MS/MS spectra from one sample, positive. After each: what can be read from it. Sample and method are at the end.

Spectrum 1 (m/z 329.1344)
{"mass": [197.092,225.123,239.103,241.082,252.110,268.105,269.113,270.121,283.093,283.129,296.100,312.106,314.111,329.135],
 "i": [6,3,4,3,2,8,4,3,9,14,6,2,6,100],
 "ann": ["C9H13N2O3+ (C5H8O4 lost)","C11H17N2O3+ (C3H4O4 lost)","C11H15N2O4+ (C3H6O3 lost)","C10H13N2O5+ (C4H8O2 lost)","","C12H16N2O5+•","C12H17N2O5+ (C2H4O2 lost)","C12H18N2O5+•","C12H15N2O6+ (C2H6O lost)","C13H19N2O5+ (CH2O2 lost)","C13H16N2O6+•","","C13H18N2O7+•","C14H21N2O7+ precursor"]}
Which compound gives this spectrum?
Tentatively CC=C(NC1=C(OC)C(=NCC(=O)O)CC(O)(CO)C1)C(=O)O (C14H20N2O7, [M+H]+). Class: Carboxylic acids and derivatives. RT 0.7 min.
Candidates for C14H20N2O7 [M+H]+, with the chance of each: CC=C(NC1=C(OC)C(=NCC(=O)O)CC(O)(CO)C1)C(=O)O, p=0.56; COC1=C(NCC(=O)O)CC(=CO)C=C1NC(C(=O)O)C(C)O, p=0.09; something else, p=0.35

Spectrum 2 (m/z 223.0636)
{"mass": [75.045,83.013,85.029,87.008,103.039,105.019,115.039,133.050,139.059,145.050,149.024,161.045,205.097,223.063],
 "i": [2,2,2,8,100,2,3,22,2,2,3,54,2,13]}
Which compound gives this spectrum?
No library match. No confident formula. Low-mass fragments fit 161.045 C6H9O5+, 133.050 C5H9O4+, 103.039 C4H7O3+, 87.008 C3H3O3+. RT 0.7 min.

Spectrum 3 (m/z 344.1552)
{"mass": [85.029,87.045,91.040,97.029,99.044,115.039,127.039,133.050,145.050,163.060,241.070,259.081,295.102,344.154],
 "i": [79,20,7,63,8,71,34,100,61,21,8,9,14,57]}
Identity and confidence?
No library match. No confident formula. Low-mass fragments fit 133.050 C5H9O4+, 127.039 C6H7O3+, 115.039 C5H7O3+, 99.044 C5H7O2+, 97.029 C5H5O2+, 91.040 C3H7O3+, 87.045 C4H7O2+, 85.029 C4H5O2+. RT 0.9 min.

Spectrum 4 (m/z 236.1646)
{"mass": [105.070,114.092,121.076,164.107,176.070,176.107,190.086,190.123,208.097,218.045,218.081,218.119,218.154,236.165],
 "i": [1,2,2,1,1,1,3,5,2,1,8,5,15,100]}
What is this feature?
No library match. No confident formula. Precursor loses H2O to 218.154, C2H6O to 190.123. Low-mass fragments fit 164.107 C10H14NO+, 114.092 C6H12NO+, 105.070 C8H9+. RT 2.5 min.

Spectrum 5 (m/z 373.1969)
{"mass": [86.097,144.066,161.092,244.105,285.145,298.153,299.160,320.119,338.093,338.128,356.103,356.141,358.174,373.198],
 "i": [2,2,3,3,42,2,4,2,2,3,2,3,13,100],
 "ann": ["C5H12N+","C6H10NO3+","C6H13N2O3+","","C13H21N2O5+ (C4H8O2 lost)","","","","","","","","C16H26N2O7+•","C17H29N2O7+ precursor"]}
What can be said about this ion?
C17H29N2O7+; most likely C17H28N2O7 as [M+H]+. No structure assigned. RT 2.8 min.

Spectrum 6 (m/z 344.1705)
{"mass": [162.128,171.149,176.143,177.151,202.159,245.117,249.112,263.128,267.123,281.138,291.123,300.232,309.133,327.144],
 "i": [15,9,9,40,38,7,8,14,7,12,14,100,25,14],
 "ann": ["C11H16N+ (C5H10O7 lost)","","C12H18N+ (C4H8O7 lost)","C12H19N+•","C14H20N+ (C2H6O7 lost)","C15H17O3+ (CH9NO4 lost)","C14H17O4+ (C2H9NO3 lost)","C15H19O4+ (CH7NO3 lost)","C14H19O5+ (C2H7NO2 lost)","","C16H19O5+ (2 H2O + NH3 lost)","","C16H21O6+ (H2O + NH3 lost)",""]}
What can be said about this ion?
Composition C16H26NO7+; not identified further. RT 5.1 min.

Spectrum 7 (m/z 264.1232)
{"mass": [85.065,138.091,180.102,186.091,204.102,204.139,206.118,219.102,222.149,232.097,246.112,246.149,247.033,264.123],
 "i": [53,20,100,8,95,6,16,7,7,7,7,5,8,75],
 "ann": ["C5H9O+ (C9H9NO3 lost)","C8H12NO+ (C6H6O3 lost)","C10H14NO2+ (C4H4O2 lost)","C12H12NO+ (C2H6O3 lost)","C12H14NO2+ (C2H4O2 lost)","","C12H16NO2+ (C2H2O2 lost)","C13H15O3+ (CH3NO lost)","","","C14H16NO3+ (H2O lost)","","","C14H18NO4+ precursor"]}
Which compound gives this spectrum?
Ion formula probably C14H18NO4+. The call may need more than this one scan. RT 5.3 min.

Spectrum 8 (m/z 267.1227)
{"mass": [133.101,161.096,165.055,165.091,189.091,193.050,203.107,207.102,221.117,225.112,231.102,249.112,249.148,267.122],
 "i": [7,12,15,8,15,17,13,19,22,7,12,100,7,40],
 "ann": ["","C11H13O+ (C3H6O4 lost)","C9H9O3+ (C5H10O2 lost)","C10H13O2+ (C4H6O3 lost)","C12H13O2+ (C2H6O3 lost)","C10H9O4+ (C4H10O lost)","C13H15O2+ (CH2O2 + H2O lost)","C12H15O3+ (C2H4O2 lost)","C13H17O3+ (CH2O2 lost)","C12H17O4+ (C2H2O lost)","C14H15O3+ (2 H2O lost)","C14H17O4+ (H2O lost)","","C14H19O5+ precursor"]}
Best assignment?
C14H19O5+; most likely C14H18O5 as [M+H]+. No structure assigned. RT 5.9 min.

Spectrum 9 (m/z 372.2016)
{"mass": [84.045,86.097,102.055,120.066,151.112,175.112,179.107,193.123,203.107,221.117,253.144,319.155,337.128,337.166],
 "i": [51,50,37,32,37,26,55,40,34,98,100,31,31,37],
 "ann": ["C4H6NO+","C5H12N+","C4H8NO2+","C4H10NO3+","C10H15O+","C12H15O+ (C6H15NO6 lost)","C11H15O2+ (C7H15NO5 lost)","C12H17O2+ (C6H13NO5 lost)","C13H15O2+ (C5H15NO5 lost)","C13H17O3+ (C5H13NO4 lost)","C14H21O4+ (C4H9NO3 lost)","C18H23O5+ (2 H2O + NH3 lost)","","C18H25O6+ (H2O + NH3 lost)"]}
What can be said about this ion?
Ion formula probably C18H30NO7+. RT 6.2 min.

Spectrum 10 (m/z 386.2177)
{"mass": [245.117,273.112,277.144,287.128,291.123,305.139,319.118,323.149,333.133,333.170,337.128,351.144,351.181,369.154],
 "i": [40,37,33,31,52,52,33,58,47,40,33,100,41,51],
 "ann": ["","C16H17O4+ (C3H15NO3 lost)","C16H21O4+ (C3H11NO3 lost)","C17H19O4+ (C2H13NO3 lost)","C16H19O5+ (C3H13NO2 lost)","C17H21O5+ (C2H11NO2 lost)","","C17H23O6+ (C2H9NO lost)","","C19H25O5+ (2 H2O + NH3 lost)","","","C19H27O6+ (H2O + NH3 lost)",""]}
Identity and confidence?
C19H32NO7+; most likely C19H28O7 as [M+NH4]+. No structure assigned. RT 6.2 min.

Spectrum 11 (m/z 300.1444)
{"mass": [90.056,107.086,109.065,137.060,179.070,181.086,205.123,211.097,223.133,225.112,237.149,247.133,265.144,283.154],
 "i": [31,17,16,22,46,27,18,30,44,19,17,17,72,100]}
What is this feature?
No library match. No confident formula. Precursor loses C2H5NO2 to 225.112. Low-mass fragments fit 109.065 C7H9O+, 107.086 C8H11+, 90.056 C3H8NO2+. RT 6.7 min.

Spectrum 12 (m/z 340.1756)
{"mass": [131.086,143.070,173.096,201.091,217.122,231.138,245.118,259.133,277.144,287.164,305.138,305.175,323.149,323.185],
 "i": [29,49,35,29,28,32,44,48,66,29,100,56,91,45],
 "ann": ["C10H11+","C7H11O3+ (C10H15NO3 lost)","C12H13O+ (C5H13NO5 lost)","","C14H17O2+ (C3H9NO4 lost)","C15H19O2+ (C2H7NO4 lost)","C15H17O3+ (C2H9NO3 lost)","C16H19O3+ (CH7NO3 lost)","C16H21O4+ (CH5NO2 lost)","","","","",""]}
What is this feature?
C17H26NO6+; most likely C17H22O6 as [M+NH4]+. No structure assigned. RT 6.8 min.

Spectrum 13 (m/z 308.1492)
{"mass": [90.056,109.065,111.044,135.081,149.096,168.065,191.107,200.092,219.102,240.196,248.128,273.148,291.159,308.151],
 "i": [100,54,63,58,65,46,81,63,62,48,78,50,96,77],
 "ann": ["C3H8NO2+","C7H9O+ (C9H13NO4 lost)","C6H7O2+ (C10H15NO3 lost)","C9H11O+ (C7H11NO4 lost)","C10H13O+ (C6H9NO4 lost)","C8H10NO3+ (C8H12O2 lost)","C12H15O2+ (C4H7NO3 lost)","C9H14NO4+ (C7H8O lost)","C13H15O3+ (C3H7NO2 lost)","","C14H18NO3+ (C2H4O2 lost)","","","C16H22NO5+ precursor"]}
Annotation?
C16H22NO5+; most likely C16H21NO5 as [M+H]+. No structure assigned. RT 7.0 min.

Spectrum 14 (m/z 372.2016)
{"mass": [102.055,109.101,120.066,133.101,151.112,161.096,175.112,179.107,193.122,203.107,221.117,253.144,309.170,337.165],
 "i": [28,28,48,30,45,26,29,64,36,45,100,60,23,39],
 "ann": ["C4H8NO2+","C8H13+","C4H10NO3+","","C10H15O+","C11H13O+","C12H15O+ (C6H15NO6 lost)","C11H15O2+ (C7H15NO5 lost)","C12H17O2+ (C6H13NO5 lost)","C13H15O2+ (C5H15NO5 lost)","C13H17O3+ (C5H13NO4 lost)","C14H21O4+ (C4H9NO3 lost)","C17H25O5+ (CH5NO2 lost)","C18H25O6+ (H2O + NH3 lost)"]}
Best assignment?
Ion formula probably C18H30NO7+. RT 7.1 min.

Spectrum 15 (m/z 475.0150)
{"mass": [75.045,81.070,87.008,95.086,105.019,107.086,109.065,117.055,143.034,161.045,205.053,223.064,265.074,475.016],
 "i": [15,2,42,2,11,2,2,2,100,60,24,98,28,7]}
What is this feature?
Likely metal adduct ion. RT 7.4 min.

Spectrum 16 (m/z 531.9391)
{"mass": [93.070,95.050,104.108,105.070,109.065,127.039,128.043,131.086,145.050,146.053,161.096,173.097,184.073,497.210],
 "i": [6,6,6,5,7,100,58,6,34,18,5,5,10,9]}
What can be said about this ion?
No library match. No confident formula. Low-mass fragments fit 145.050 C6H9O4+, 131.086 C10H11+, 127.039 C6H7O3+, 109.065 C7H9O+, 104.108 C5H14NO+, 95.050 C6H7O+, 93.070 C7H9+. RT 7.5 min.

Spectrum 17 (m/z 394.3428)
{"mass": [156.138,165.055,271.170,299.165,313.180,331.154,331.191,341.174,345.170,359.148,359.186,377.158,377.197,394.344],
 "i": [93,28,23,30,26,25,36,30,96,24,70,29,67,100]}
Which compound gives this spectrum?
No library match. No confident formula. Low-mass fragments fit 156.138 C9H18NO+. RT 7.9 min.

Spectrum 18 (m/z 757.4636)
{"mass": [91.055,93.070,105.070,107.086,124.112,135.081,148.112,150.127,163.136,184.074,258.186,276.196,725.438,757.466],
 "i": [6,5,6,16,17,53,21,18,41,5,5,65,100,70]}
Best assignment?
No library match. Tentative formulas, best first: C42H65N2O10+ (86% of fragment height). Low-mass fragments fit 148.112 C10H14N+, 135.081 C9H11O+, 124.112 C8H14N+, 107.086 C8H11+, 105.070 C8H9+, 91.055 C7H7+. RT 8.1 min.

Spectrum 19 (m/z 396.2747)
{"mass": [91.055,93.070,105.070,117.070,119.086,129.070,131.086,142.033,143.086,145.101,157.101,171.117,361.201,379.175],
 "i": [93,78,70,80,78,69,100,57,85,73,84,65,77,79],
 "ann": ["C7H7+","C7H9+","C8H9+","C9H9+","C9H11+","C10H9+","C10H11+","","C11H11+","","C12H13+","C13H15+","",""]}
Identity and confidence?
C22H38NO5+; most likely C22H34O5 as [M+NH4]+. No structure assigned. RT 8.4 min.

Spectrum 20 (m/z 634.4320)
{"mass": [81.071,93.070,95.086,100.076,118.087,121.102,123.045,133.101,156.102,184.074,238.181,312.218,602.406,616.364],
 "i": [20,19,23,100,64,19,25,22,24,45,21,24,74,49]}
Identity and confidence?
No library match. Tentative formulas, best first: C36H60NO8+ (86% of fragment height). If C36H60NO8+: assigned ions: 602.406 C35H56NO7+, 312.218 C17H30NO4+, 238.181 C14H24NO2+, 156.102 C8H14NO2+, 123.045 C7H7O2+, 121.102 C9H13+, 118.087 C5H12NO2+, 100.076 C5H10NO+, 95.086 C7H11+, 93.070 C7H9+, 81.071 C6H9+. Precursor loses CH4O to 602.406. RT 8.5 min.

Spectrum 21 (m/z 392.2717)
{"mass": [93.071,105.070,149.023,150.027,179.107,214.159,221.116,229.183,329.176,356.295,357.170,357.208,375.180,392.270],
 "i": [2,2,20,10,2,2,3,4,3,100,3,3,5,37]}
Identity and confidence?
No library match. Tentative formulas, best first: C24H39ClNO+ (49% of fragment height). Precursor loses HCl to 356.295. Low-mass fragments fit 149.023 C8H5O3+. RT 8.5 min.

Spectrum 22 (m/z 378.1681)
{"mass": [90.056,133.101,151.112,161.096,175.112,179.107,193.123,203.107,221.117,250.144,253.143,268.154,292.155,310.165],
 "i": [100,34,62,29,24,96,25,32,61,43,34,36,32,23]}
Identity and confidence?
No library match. No confident formula. Low-mass fragments fit 161.096 C11H13O+, 151.112 C10H15O+, 90.056 C3H8NO2+. RT 8.7 min.

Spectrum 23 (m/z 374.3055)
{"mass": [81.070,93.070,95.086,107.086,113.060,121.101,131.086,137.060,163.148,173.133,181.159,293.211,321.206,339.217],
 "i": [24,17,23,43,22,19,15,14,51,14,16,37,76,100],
 "ann": ["C6H9+","C7H9+","C7H11+","C8H11+","C6H9O2+","C9H13+","C10H11+","C8H9O2+","C12H19+","C13H17+","C12H21O+ (C12H19NO lost)","","",""]}
Identity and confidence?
Composition C24H40NO2+; not identified further. A better scan would help confirm this. RT 8.7 min.

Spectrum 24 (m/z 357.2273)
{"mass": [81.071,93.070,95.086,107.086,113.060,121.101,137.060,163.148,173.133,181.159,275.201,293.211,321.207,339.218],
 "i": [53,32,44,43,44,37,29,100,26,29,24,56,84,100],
 "ann": ["C6H9+","C7H9+","C7H11+","C8H11+","C6H9O2+","C9H13+","C8H9O2+","C12H19+ (C7H14O6 lost)","C13H17+ (C6H16O6 lost)","C12H21O+ (C7H12O5 lost)","C18H27O2+ (CH6O4 lost)","C18H29O3+ (CH2O2 + H2O lost)","C19H29O4+ (2 H2O lost)","C19H31O5+ (H2O lost)"]}
What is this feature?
C19H33O6+; most likely C19H32O6 as [M+H]+. No structure assigned. RT 8.8 min.
Candidates for C19H32O6 [M+H]+, with the chance of each: CC1C(=O)OC(CCCCCCCCCCCCC(=O)O)C1C(=O)O (in silico), p=0.08; 2,18-dioxononadecanedioic acid, O=C(O)C(=O)CCCCCCCCCCCCCCCC(=O)C(=O)O, p=0.03; something else, p=0.89

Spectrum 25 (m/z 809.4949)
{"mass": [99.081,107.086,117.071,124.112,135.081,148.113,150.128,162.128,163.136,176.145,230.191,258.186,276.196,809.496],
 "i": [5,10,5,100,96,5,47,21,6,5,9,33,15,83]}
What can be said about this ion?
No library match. No confident formula. Low-mass fragments fit 162.128 C11H16N+, 150.128 C10H16N+, 148.113 C10H14N+, 135.081 C9H11O+, 124.112 C8H14N+, 117.071 C9H9+, 107.086 C8H11+, 99.081 C6H11O+. RT 9.0 min.

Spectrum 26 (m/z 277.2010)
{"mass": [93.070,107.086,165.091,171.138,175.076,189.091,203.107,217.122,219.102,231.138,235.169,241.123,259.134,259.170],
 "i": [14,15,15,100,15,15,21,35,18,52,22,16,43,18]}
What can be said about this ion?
Composition C14H29O5+; not identified further. This ion alone may not settle the call. RT 9.1 min.

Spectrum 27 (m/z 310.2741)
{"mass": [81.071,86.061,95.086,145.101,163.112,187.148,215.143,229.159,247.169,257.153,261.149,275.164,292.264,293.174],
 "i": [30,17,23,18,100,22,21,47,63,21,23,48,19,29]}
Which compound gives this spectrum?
C19H36NO2+; most likely C19H32O2 as [M+NH4]+. No structure assigned. Much of the strong signal is not assigned to this ion. RT 9.6 min.

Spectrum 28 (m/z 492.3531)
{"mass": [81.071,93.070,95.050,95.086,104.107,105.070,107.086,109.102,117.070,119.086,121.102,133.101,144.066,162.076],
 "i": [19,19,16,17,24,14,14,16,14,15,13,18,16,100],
 "ann": ["C6H9+","C7H9+","C6H7O+","C7H11+","C5H14NO+","C8H9+","C8H11+","C8H13+","C9H9+","C9H11+","C9H13+","","C6H10NO3+","C6H12NO4+"]}
Annotation?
Ion formula probably C25H50NO8+. RT 10.0 min.

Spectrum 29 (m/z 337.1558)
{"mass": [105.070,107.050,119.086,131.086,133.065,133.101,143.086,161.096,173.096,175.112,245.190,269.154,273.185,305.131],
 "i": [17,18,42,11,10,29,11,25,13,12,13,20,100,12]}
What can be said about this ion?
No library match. No confident formula. Precursor loses CH4O to 305.131. Low-mass fragments fit 173.096 C12H13O+, 161.096 C11H13O+, 143.086 C11H11+, 131.086 C10H11+, 119.086 C9H11+, 107.050 C7H7O+, 105.070 C8H9+. RT 10.3 min.

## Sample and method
Source given for the study: environmental samples
Acquired on: Q Exactive
Preparation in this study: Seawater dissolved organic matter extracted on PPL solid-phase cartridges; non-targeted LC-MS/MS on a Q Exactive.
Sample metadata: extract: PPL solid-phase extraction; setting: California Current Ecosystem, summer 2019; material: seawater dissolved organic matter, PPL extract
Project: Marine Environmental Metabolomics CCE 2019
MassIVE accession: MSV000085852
